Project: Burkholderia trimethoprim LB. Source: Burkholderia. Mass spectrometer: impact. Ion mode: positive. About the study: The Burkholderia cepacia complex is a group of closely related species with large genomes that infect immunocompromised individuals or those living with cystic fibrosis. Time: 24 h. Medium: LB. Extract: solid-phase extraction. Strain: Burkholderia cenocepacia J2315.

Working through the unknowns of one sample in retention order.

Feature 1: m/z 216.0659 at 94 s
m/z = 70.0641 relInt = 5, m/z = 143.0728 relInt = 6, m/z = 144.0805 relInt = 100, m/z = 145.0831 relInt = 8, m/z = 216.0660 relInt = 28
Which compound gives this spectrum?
Tentative composition C12H10NO3+.
Fragment ions: 144.0805: C10H10N+ (loss of C2O3) | 216.0660: precursor

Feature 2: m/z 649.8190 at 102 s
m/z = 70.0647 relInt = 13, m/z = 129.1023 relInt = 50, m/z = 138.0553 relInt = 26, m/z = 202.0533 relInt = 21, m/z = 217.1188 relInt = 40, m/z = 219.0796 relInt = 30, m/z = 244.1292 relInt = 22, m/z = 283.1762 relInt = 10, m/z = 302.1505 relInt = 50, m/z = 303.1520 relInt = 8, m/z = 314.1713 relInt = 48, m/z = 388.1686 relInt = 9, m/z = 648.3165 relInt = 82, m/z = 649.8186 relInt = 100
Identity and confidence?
Low-mass fragments fit 138.0553 C7H8NO2+, 129.1023 C6H13N2O+, 70.0647 C4H8N+.

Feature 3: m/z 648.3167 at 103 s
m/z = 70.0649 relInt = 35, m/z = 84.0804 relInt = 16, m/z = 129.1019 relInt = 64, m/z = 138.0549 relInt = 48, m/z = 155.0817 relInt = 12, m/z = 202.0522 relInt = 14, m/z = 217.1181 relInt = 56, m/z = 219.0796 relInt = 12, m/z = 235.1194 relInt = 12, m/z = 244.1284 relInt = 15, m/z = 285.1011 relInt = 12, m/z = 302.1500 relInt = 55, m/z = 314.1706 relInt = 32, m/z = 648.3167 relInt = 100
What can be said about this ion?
Ion C30H46N7O7S+, likely [M+H]+ of C30H45N7O7S; structure open.
Fragment ions: 70.0649: C4H8N+ | 84.0804: C5H10N+ | 129.1019: C6H13N2O+ | 138.0549: C7H8NO2+ | 155.0817: C7H11N2O2+ | 202.0522: C8H12NO3S+ | 235.1194: C11H15N4O2+ | 244.1284: C10H18N3O4+ | 648.3167: precursor

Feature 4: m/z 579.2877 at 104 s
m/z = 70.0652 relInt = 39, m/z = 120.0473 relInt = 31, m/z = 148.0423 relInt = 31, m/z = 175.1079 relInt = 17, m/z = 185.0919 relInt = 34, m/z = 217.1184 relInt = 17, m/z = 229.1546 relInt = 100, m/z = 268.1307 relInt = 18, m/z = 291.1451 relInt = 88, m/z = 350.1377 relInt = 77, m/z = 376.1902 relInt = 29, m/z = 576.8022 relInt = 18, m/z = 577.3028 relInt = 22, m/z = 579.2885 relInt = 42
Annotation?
Low-mass fragments fit 70.0652 C4H8N+.

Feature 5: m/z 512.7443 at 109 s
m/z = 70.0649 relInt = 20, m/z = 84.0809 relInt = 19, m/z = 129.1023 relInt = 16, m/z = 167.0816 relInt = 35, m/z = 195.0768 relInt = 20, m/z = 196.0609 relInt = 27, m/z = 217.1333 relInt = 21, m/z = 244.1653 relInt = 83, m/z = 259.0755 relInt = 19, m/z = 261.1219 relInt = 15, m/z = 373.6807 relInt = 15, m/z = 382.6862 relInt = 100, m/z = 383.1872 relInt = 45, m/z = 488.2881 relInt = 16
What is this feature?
Low-mass fragments fit 129.1023 C6H13N2O+, 84.0809 C5H10N+, 70.0649 C4H8N+.

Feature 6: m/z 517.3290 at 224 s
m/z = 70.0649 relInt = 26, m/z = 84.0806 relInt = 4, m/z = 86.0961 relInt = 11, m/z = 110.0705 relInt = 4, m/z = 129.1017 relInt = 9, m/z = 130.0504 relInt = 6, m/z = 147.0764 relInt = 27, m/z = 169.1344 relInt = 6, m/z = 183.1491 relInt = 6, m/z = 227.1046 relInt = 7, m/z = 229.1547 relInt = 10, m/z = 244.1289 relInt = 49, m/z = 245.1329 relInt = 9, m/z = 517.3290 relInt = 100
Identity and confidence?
Low-mass fragments fit 169.1344 C9H17N2O+, 130.0504 C5H8NO3+, 110.0705 C5H8N3+, 86.0961 C5H12N+, 84.0806 C5H10N+, 70.0649 C4H8N+. Formula candidates: C26H49N2O6S+ 0.38.

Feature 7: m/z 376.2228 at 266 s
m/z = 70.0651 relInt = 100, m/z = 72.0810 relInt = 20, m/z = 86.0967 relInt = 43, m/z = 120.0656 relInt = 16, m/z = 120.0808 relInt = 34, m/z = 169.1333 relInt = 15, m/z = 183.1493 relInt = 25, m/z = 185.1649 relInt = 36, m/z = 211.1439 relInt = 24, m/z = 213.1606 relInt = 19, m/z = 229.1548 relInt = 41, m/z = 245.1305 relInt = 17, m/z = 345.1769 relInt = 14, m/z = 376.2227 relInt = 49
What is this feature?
Tentative composition C20H30N3O4+.
Fragment ions: 70.0651: C4H8N+ | 72.0810: C4H10N+ | 86.0967: C5H12N+ | 120.0656: C4H10NO3+ | 120.0808: C8H10N+ | 169.1333: C9H17N2O+ | 185.1649: C10H21N2O+ (loss of C10H9NO3) | 211.1439: C11H19N2O2+ (loss of C9H11NO2) | 213.1606: C11H21N2O2+ (loss of C9H9NO2) | 245.1305: C19H17+ (loss of CH13N3O4) | 376.2227: precursor

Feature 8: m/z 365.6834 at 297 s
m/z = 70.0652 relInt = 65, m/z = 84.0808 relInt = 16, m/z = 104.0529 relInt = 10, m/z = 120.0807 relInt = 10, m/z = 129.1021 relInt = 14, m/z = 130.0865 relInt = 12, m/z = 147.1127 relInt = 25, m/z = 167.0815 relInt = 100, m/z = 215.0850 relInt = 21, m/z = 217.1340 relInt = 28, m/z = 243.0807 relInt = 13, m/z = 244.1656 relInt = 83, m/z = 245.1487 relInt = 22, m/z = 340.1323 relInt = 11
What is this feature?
Low-mass fragments fit 130.0865 C6H12NO2+, 120.0807 C8H10N+, 84.0808 C5H10N+, 70.0652 C4H8N+.
